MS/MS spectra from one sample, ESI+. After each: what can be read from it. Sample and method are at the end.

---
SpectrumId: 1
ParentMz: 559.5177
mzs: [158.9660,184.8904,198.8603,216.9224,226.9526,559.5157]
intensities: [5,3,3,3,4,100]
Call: Reads as inorganic or metal-containing ion. (p = 0.65). Retention 12.0 min.

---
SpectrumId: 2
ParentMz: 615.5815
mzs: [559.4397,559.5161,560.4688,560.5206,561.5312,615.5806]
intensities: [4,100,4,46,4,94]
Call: Reads as inorganic or metal-containing ion. This scan alone may not settle the call. (p = 0.78). Retention 11.5 min.

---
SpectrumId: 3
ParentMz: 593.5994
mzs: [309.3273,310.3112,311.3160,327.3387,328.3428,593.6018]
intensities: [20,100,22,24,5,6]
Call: Likely CCCCCCCCCCCCCCCCCC(=O)NCCNC(=O)CCCCCCCCCCCCCCCCC or a close isomer (C38H76N2O2, [M+H]+). Class: Fatty Acyls. (p = 0.75). Retention 11.9 min.
Candidates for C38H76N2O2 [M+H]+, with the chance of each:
  0.75 CCCCCCCCCCCCCCCCCC(=O)NCCNC(=O)CCCCCCCCCCCCCCCCC
  0.25 other

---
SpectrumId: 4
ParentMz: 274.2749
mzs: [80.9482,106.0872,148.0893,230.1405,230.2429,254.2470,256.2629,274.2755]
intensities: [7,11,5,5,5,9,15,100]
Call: Ion formula C16H36NO2+; adduct and structure open. This scan alone may not settle the call. Retention 12.1 min.

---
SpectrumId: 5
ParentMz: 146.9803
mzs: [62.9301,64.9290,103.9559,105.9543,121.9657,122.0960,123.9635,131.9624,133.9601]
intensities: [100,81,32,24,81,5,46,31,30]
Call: Reads as inorganic or metal-containing ion. (p = 0.80). Retention 12.1 min.

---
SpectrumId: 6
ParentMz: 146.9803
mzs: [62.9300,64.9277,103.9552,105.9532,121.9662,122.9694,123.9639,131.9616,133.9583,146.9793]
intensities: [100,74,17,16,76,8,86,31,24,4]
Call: Reads as inorganic or metal-containing ion. (p = 0.80). Retention 12.1 min.

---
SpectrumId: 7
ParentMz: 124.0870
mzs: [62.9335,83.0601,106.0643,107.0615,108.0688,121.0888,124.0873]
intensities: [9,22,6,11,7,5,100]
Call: Losses from the precursor: NH3 to 107.0615. Ion formula C6H10N3+; adduct and structure open. Class: Diazines. This scan alone may not settle the call. (p = 0.98). Retention 12.2 min.

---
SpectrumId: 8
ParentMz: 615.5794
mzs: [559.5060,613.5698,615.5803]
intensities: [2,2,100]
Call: Reads as inorganic or metal-containing ion. This scan alone may not settle the call. (p = 0.78). Retention 11.9 min.

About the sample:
Species: Acinonyx jubatus
Mass spectrometer: maXis
Material: feces
Extract: 50% methanol
Method: C18 UHPLC, maXis Q-TOF, positive mode
Treatment: diet transition phase 3
Dataset: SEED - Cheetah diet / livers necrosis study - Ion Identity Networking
Tags: cheetah, liver, diet, food, fecal
MassIVE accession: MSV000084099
